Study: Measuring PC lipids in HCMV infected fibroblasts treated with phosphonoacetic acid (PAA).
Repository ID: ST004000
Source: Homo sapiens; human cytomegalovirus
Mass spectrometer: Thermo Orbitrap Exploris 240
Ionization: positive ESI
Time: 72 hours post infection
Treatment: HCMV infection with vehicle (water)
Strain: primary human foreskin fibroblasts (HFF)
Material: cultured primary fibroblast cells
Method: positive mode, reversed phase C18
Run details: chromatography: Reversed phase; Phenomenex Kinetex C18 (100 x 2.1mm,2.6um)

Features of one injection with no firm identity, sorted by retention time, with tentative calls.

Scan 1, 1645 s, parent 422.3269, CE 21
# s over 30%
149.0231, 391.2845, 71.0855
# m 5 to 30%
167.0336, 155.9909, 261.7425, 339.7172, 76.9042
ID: Ion C25H44NO4+, likely [M+NH4]+ of C25H40O4; structure open. Class: Benzene and substituted derivatives.
Peak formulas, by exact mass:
71.0855 C5H11+
149.0231 C8H5O3+
167.0336 C8H7O4+
391.2845 C24H39O4+

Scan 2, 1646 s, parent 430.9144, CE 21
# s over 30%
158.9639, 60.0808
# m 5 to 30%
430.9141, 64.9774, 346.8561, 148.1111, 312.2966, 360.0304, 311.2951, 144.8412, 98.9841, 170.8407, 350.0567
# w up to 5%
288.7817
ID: Likely inorganic or metal-containing ion.

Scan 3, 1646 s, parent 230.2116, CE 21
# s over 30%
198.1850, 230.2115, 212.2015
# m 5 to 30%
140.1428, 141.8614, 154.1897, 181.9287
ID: Ion C13H28NO2+, likely [M+H]+ of C13H27NO2; structure open.
Peak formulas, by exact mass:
140.1428 C9H18N+
198.1850 C12H24NO+
212.2015 C13H26NO+
230.2115 precursor

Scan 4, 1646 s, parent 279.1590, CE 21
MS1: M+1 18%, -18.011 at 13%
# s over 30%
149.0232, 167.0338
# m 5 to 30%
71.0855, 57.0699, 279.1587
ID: Tentatively MEHP, CCCCC(CC)COC(=O)c1ccccc1C(=O)O (C16H22O4, [M+H]+).
Peak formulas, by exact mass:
57.0699 C4H9+
71.0855 C5H11+
149.0232 C8H5O3+
167.0338 C8H7O4+
279.1587 precursor
Structure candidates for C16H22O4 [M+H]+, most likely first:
MEHP, CCCCC(CC)COC(=O)c1ccccc1C(=O)O: 67%
Octyl hydrogen phthalate, CCCCCCCCOC(=O)c1ccccc1C(=O)O: 4%
not listed: 29%

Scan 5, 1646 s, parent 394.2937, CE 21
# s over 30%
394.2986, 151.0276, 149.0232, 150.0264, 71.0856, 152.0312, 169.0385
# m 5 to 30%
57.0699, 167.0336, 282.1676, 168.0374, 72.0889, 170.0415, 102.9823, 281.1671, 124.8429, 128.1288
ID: No formula scored well. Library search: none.

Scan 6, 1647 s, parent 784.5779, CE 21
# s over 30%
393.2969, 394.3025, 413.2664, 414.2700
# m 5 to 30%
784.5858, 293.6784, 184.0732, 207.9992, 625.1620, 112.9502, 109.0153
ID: Ion formula probably C46H80NaO8+. The selected precursor is its M+1 isotope peak.

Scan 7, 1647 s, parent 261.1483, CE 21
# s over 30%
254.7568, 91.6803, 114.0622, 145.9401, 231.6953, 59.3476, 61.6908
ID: The ion is C16H21O3+. Another ion of the same compound would help confirm this. Much of the strong signal is not assigned to this ion.

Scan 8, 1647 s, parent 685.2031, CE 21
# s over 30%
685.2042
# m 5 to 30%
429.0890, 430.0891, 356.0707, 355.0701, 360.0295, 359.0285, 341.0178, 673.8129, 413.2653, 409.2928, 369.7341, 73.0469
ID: Likely siloxane background ion.

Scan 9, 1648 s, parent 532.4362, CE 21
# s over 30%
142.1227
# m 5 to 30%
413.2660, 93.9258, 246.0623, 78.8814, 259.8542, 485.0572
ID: Formula candidates: C33H58NO4+ (33% of fragment height). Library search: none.

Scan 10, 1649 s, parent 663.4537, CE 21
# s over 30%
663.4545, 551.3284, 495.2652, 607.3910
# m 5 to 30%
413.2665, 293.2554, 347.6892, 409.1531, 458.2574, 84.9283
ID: Likely Tris(2,4-di-tert-butylphenyl)phosphate, CC(C)(C)c1ccc(OP(=O)(Oc2ccc(C(C)(C)C)cc2C(C)(C)C)Oc2ccc(C(C)(C)C)cc2C(C)(C)C)c(C(C)(C)C)c1 or a close isomer (C42H63O4P, [M+H]+).
Peak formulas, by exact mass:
458.2574 C27H39O4P+•
495.2652 C30H40O4P+
551.3284 C34H48O4P+
607.3910 C38H56O4P+
663.4545 precursor
Structure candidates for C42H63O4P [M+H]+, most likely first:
Tris(2,4-di-tert-butylphenyl)phosphate, CC(C)(C)c1ccc(OP(=O)(Oc2ccc(C(C)(C)C)cc2C(C)(C)C)Oc2ccc(C(C)(C)C)cc2C(C)(C)C)c(C(C)(C)C)c1: 38%
tris(3,5-ditert-butylphenyl) phosphate, CC(C)(C)c1cc(OP(=O)(Oc2cc(C(C)(C)C)cc(C(C)(C)C)c2)Oc2cc(C(C)(C)C)cc(C(C)(C)C)c2)cc(C(C)(C)C)c1: 4%
not listed: 58%

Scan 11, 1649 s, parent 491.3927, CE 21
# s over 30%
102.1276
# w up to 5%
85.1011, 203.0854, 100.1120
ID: Ion formula probably C30H52NO4+. The selected precursor is its M+1 isotope peak.

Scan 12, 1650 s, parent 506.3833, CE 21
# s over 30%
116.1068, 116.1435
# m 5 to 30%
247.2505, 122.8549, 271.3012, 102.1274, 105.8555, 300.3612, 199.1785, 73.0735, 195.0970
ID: Ion formula probably C30H52NO5+. This scan alone may not settle the call.

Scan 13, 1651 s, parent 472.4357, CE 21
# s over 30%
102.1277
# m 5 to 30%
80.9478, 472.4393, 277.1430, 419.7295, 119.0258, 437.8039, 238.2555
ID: Formula candidates: C28H58NO4+ (34% of fragment height). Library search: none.

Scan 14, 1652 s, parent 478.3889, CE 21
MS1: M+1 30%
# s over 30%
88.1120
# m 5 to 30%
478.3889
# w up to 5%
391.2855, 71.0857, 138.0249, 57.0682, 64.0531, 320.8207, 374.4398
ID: Ion formula probably C29H52NO4+.
Peak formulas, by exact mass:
88.1120 C5H14N+
478.3889 precursor

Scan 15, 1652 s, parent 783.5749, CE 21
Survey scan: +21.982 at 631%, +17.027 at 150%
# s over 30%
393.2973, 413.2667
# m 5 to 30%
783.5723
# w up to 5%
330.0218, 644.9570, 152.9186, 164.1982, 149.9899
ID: Ion C46H80NaO8+, likely [M+Na]+ of C46H80O8; structure open. This scan alone may not settle the call.
Peak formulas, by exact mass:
393.2973 C22H42NaO4+
413.2667 C24H38NaO4+
783.5723 precursor

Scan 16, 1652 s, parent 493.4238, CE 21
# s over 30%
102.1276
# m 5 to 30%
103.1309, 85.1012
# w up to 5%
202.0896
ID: No formula scored well. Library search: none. The spectrum may be mixed.
